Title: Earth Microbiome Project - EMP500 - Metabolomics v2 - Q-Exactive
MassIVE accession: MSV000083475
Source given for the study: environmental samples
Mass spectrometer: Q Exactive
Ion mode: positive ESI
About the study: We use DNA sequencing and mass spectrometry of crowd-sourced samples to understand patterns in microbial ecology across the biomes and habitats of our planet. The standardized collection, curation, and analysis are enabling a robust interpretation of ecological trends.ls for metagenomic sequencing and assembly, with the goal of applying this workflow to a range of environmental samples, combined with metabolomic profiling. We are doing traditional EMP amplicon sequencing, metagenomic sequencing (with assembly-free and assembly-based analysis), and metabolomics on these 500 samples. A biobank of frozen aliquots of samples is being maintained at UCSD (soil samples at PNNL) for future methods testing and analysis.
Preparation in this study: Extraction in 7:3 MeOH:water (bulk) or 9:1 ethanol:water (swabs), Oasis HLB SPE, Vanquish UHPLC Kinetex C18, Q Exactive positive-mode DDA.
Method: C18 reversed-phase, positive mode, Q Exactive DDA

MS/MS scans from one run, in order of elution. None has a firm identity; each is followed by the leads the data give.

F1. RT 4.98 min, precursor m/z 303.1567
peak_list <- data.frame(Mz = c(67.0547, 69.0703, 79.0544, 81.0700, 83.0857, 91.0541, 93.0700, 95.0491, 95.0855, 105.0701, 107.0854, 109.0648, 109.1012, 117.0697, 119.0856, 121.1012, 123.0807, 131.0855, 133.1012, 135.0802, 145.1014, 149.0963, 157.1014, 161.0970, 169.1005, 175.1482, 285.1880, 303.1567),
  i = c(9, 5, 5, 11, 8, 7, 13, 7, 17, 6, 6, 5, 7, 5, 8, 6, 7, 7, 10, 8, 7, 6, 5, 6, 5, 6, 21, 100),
  annotation = c("C5H7+", "C5H9+", "C6H7+", "C6H9+", "C6H11+", "C7H7+", "C7H9+", "C6H7O+", "C7H11+", "C8H9+ (C8H15NaO4 lost)", "C8H11+ (C8H13NaO4 lost)", "C7H9O+ (C9H15NaO3 lost)", "C8H13+ (C8H11NaO4 lost)", "C9H9+ (C7H15NaO4 lost)", "C9H11+ (C7H13NaO4 lost)", NA, "C8H11O+ (C8H13NaO3 lost)", "C10H11+ (C6H13NaO4 lost)", "C10H13+ (C6H11NaO4 lost)", "C9H11O+ (C7H13NaO3 lost)", "C11H13+ (C5H11NaO4 lost)", "C10H13O+ (C6H11NaO3 lost)", "C12H13+ (C4H11NaO4 lost)", "C11H13O+ (C5H11NaO3 lost)", "C13H13+ (C3H11NaO4 lost)", "C13H19+ (C3H5NaO4 lost)", NA, "precursor"))
What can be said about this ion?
Tentative composition C16H24NaO4+. (p = 0.54)

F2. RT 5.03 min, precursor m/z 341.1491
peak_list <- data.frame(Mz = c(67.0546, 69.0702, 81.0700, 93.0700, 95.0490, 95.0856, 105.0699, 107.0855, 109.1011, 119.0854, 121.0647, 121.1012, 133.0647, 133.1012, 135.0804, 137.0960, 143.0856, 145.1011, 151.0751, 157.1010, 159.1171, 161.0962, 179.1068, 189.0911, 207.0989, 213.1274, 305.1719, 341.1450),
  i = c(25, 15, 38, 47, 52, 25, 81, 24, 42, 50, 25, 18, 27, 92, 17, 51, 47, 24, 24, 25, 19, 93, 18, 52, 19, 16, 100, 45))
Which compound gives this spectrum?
Losses from the precursor: HCl to 305.1719. By mass alone: 159.1171 C12H15+, 157.1010 C12H13+, 145.1011 C11H13+, 143.0856 C11H11+, 137.0960 C9H13O+, 135.0804 C9H11O+, 133.1012 C10H13+, 121.0647 C8H9O+, 119.0854 C9H11+, 109.1011 C8H13+, 107.0855 C8H11+, 105.0699 C8H9+, 95.0856 C7H11+, 95.0490 C6H7O+, 93.0700 C7H9+, 81.0700 C6H9+, 69.0702 C5H9+, 67.0546 C5H7+.

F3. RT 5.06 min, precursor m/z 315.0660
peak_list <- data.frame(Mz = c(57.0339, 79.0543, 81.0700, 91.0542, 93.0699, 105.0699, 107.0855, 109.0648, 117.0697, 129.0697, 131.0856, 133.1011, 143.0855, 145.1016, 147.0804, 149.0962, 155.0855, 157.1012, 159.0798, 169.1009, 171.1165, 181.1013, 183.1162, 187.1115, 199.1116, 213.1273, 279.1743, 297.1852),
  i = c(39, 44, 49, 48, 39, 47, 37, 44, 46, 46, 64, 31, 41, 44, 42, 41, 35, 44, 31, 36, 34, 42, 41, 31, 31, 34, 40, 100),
  annotation = c("C3H5O+", "C6H7+", "C6H9+", "C7H7+", "C7H9+", "C8H9+", "C8H11+", "C7H9O+", "C9H9+ (C6H7NaO4S lost)", "C10H9+ (C5H7NaO4S lost)", "C10H11+ (C5H5NaO4S lost)", "C10H13+ (C5H3NaO4S lost)", "C11H11+ (C4H5NaO4S lost)", "C11H13+ (C4H3NaO4S lost)", "C10H11O+ (C5H5NaO3S lost)", "C10H13O+ (C5H3NaO3S lost)", "C12H11+ (C3H5NaO4S lost)", "C12H13+ (C3H3NaO4S lost)", "C11H11O+ (C4H5NaO3S lost)", "C13H13+ (C2H3NaO4S lost)", "C13H15+ (C2HNaO4S lost)", "C14H13+ (CH3NaO4S lost)", "C14H15+ (CHNaO4S lost)", "C13H15O+ (C2HNaO3S lost)", "C14H15O+ (CHNaO3S lost)", NA, NA, NA))
What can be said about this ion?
Composition C15H16NaO4S+; not identified further. Class: Benzene and substituted derivatives. Another ion of the same compound would help confirm this. (p = 0.97)

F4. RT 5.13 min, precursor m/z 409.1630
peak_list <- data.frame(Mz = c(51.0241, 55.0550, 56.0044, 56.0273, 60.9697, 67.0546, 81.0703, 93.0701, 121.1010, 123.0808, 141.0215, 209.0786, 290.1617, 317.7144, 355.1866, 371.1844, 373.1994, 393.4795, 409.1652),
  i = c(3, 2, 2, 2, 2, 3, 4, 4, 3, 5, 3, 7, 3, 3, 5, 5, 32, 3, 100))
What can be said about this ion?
By mass alone: 123.0808 C8H11O+, 93.0701 C7H9+, 81.0703 C6H9+, 67.0546 C5H7+.

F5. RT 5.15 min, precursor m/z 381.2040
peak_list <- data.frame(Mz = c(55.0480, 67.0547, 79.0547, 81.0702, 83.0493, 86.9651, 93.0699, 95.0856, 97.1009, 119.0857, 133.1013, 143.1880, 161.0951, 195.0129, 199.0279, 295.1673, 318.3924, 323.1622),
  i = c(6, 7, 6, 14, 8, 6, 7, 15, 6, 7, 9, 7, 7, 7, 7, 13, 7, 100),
  annotation = c(NA, "C5H7+", "C6H7+", "C6H9+", "C5H7O+", NA, "C7H9+", "C7H11+", "C7H13+", "C9H11+", "C10H13+", NA, NA, NA, NA, "C18H24NaO2+ (C4H6O2 lost)", NA, "C19H24NaO3+ (C3H6O lost)"))
Which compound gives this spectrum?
C22H30NaO4+; most likely C22H30O4 as [M+Na]+. No structure assigned. (p = 0.79).
Candidates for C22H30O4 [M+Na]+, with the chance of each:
- Canrenoic acid, CC12CCC(=O)C=C1C=CC1C2CCC2(C)C1CCC2(O)CCC(=O)O, p=0.23
- C=CCC12CC3C(=CC(=O)C3C(=O)C=CCCCCC)C1OC(C)(C)O2, p=0.03
- none of these, p=0.74

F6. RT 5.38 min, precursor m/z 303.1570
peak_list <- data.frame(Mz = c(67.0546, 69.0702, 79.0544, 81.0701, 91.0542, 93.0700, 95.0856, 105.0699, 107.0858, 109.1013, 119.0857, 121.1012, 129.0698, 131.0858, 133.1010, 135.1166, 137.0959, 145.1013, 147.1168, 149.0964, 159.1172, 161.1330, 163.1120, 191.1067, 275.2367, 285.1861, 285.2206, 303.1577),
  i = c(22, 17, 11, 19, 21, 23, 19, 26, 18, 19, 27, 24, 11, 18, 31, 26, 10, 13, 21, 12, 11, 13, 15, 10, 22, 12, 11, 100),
  annotation = c("C5H7+", "C5H9+", "C6H7+", "C6H9+", "C7H7+", "C7H9+", "C7H11+", "C8H9+ (C8H15NaO4 lost)", "C8H11+ (C8H13NaO4 lost)", "C8H13+ (C8H11NaO4 lost)", "C9H11+ (C7H13NaO4 lost)", NA, "C10H9+ (C6H15NaO4 lost)", "C10H11+ (C6H13NaO4 lost)", "C10H13+ (C6H11NaO4 lost)", "C10H15+ (C6H9NaO4 lost)", "C9H13O+ (C7H11NaO3 lost)", "C11H13+ (C5H11NaO4 lost)", "C11H15+ (C5H9NaO4 lost)", "C10H13O+ (C6H11NaO3 lost)", "C12H15+ (C4H9NaO4 lost)", "C12H17+ (C4H7NaO4 lost)", "C11H15O+ (C5H9NaO3 lost)", "C12H15O2+ (C4H9NaO2 lost)", NA, NA, NA, "precursor"))
Which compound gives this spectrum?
Tentative composition C16H24NaO4+. (p = 0.52)

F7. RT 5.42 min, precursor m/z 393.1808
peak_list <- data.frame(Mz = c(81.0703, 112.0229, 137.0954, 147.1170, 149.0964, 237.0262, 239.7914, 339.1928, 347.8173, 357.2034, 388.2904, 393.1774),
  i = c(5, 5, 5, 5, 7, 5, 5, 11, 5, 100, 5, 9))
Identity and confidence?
Composition C23H25N2O4+; not identified further. A better scan would help confirm this. Some main peaks are unassigned, so the spectrum may be mixed.

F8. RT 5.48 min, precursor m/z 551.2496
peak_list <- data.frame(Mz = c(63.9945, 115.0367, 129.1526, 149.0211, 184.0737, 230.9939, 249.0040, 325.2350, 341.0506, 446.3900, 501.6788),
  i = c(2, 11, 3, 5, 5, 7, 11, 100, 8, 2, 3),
  annotation = c(NA, "C3H8NaO3+", NA, NA, NA, "C6H8NaO6S+", NA, "C17H34NaO4+", "C9H18NaO10S+", NA, NA))
Best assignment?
Likely the lipid SQMG 14:0 (C23H44O11S, [M+Na]+). (p = 0.80)
